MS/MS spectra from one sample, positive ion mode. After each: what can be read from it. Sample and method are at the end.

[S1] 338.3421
81.0701 3 C6H9+
83.0862 3 C6H11+
85.0629 1
93.0709 2
95.0846 2 C7H11+
97.1007 3 C7H13+
100.0739 1
107.0845 1 C8H11+
111.1169 3 C8H15+
112.1202 1
114.0907 3 C6H12NO+
125.1325 1 C9H17+
128.1086 1
135.1173 3 C10H15+
139.1070 1
142.1206 1
149.1344 2
156.1375 1 C9H18NO+ loss of C13H26
167.1397 1
170.1564 2
177.1645 1
181.1522 1
184.1727 1
205.2027 1
209.1823 1
226.2132 1
240.2358 1
261.2623 1
268.2605 1 C17H34NO+ loss of C5H10
279.2687 1 C19H35O+ loss of C3H9N
296.2945 1 C19H38NO+ loss of C3H6
303.3015 4 C22H39+ loss of H2O + NH3
321.3160 10 C22H41O+ loss of NH3
322.3172 3
323.3289 1
338.3415 100 C22H44NO+ (precursor)
Best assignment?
Tentatively the lipid FA 22:1 amide (C22H43NO, [M+H]+). (p = 0.59). It comes off at 562 s.

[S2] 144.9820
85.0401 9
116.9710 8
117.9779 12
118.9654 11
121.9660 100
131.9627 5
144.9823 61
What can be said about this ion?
Likely inorganic or metal-containing ion. (p = 0.80). It comes off at 564 s.

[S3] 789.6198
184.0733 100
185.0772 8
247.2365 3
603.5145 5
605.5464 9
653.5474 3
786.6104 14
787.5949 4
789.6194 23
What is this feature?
Tentatively the lipid PC 36:1 (C44H86NO8P, [M+H]+). The selected precursor is its M+1 isotope peak. (p = 0.64). It comes off at 577 s.

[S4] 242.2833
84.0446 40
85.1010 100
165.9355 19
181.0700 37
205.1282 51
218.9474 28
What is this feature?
Not annotated. It comes off at 580 s.

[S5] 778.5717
126.0531 12
131.0892 7
138.0524 15
145.9961 7
146.9794 12
184.0721 100 C5H15NO4P+
184.8893 7
253.3022 7
266.2876 7
279.2697 8
364.2708 8
387.2877 7 C25H39O3+
389.3032 9 C25H41O3+
392.2906 20
393.3044 24
415.3270 17
416.3259 18 C23H47NO3P+
445.7311 7
502.3476 8
513.3077 7
577.5577 11
578.5261 10
637.5576 23 C43H73O3+ loss of C2H8NO4P
638.5599 23 C39H77NO3P+ loss of C6H4O4
639.5651 9
640.5742 9
641.5919 7
708.6912 7
720.6168 10
774.5424 11
774.5955 14
775.4855 8
775.5380 16
775.6154 13
776.5565 52
778.5697 49 C45H81NO7P+ (precursor)
What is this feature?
Best ion formula, uncertain: C45H81NO7P+. (p = 0.75). It comes off at 590 s.

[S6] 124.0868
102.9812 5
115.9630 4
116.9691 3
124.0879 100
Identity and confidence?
C6H10N3+; most likely C6H9N3 as [M+H]+. No structure assigned. It comes off at 591 s.

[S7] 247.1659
82.9471 13
124.0858 100 C6H10N3+ loss of C6H9N3
125.0537 8
125.0882 8
135.9747 13
137.9671 10
165.1205 7
189.1144 18
235.8992 13
Annotation?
Composition C12H19N6+; not identified further. A better scan would help confirm this. (p = 0.94). It comes off at 596 s.

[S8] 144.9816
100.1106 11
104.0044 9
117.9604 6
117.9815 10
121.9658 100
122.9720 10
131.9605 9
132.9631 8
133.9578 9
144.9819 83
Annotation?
Likely inorganic or metal-containing ion. (p = 0.80). It comes off at 599 s.

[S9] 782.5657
99.1231 3
107.0904 4
121.1044 4
124.9987 10 C2H6O4P+
146.9818 26
163.1432 3
164.9893 4
169.1949 3
184.0219 3
184.0722 100 C5H15NO4P+
185.0765 11
252.2607 3
323.2632 5
364.2705 6
389.3076 6
390.3052 3
415.9998 4
576.2482 4
577.4882 5
577.5258 5 C34H74O4P+
578.5158 4
599.4969 25
600.5035 7
638.5551 6
639.5777 9
640.5647 7 C42H74NO3+ loss of C2H7O5P
643.4841 3
723.4993 18
724.5134 15
724.8201 3
778.9830 7
779.5699 18
780.0140 4
780.5680 14
782.5709 96
What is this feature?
C44H81NO8P+; most likely C44H80NO8P as [M+H]+. No structure assigned. (p = 0.89). It comes off at 613 s.

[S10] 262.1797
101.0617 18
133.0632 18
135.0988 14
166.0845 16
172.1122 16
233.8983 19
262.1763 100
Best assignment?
C16H24NO2+; most likely C16H23NO2 as [M+H]+. No structure assigned. It comes off at 623 s.

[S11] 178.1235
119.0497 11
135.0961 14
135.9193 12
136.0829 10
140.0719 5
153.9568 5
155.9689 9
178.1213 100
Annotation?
Best ion formula, uncertain: C11H16NO+. A better scan would help confirm this. It comes off at 632 s.

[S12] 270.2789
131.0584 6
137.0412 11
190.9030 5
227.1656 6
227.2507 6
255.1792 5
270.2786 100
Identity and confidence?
Best ion formula, uncertain: C17H36NO+. It comes off at 632 s.

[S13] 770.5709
79.0573 11
95.0868 14
97.0733 10
109.0958 7
139.0762 8
146.9839 20 C4H4O4P+
155.0832 9 C5H16O3P+
179.0014 7
184.0725 79 C5H15NO4P+
214.9850 7
247.2451 12
330.2743 7
330.3060 8
332.2932 18 C22H38NO+
341.3078 38 C24H39N+•
342.3089 11
363.9913 7
421.2705 12
454.6906 7
473.1783 7
563.5419 10
578.5372 14
599.4992 9 C39H67O4+ loss of C4H14NO4P
601.6082 9
627.5356 31 C41H71O4+ loss of C2H10NO4P
628.5549 14
629.5566 100
630.5491 43
631.5464 7
632.5603 16 C40H74NO4+ loss of C3H7O4P
709.5068 7
756.5592 13
767.3427 9
768.5522 48
768.5972 33
769.0153 7
What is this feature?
Composition C43H81NO8P+; not identified further. (p = 0.96). It comes off at 644 s.

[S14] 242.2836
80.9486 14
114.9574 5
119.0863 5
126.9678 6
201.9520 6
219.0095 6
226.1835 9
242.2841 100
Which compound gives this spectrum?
Best ion formula, uncertain: C16H36N+. It comes off at 645 s.

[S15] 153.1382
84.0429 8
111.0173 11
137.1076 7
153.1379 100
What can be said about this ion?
Best ion formula, uncertain: C9H17N2+. It comes off at 650 s.

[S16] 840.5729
86.0973 7 C5H12N+
117.0681 7
123.1130 5
135.0835 4
146.9810 12
184.0732 100 C5H15NO4P+
281.3043 3
288.0227 3
341.2990 9
342.3042 4
354.3012 9 C21H40NO3+
421.2686 5 C21H42O6P+
577.5245 8
651.5364 35
652.5391 37 C39H75NO4P+ loss of C7H8O6
653.5462 27
654.5554 15 C39H77NO4P+ loss of C7H6O6
655.2793 6
655.5613 31 C43H75O4+ loss of C3H8NO6P
656.5750 17
657.5829 4 C43H77O4+ loss of C3H6NO6P
699.5367 10
700.5361 4
704.4708 4
723.4995 10
782.5623 14 C44H81NO8P+ loss of C2H2O2
783.5675 8
784.5832 6 C44H83NO8P+ loss of C2O2
836.5388 15
836.6075 13
836.6315 13
837.0445 4
837.5570 18
837.6207 24
838.5692 11
838.6279 19
Identity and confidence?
C46H83NO10P+; most likely C46H82NO10P as [M+H]+. No structure assigned. (p = 0.97). It comes off at 651 s.

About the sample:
Mass spectrometer: maXis
Run type: pooled QC
Title: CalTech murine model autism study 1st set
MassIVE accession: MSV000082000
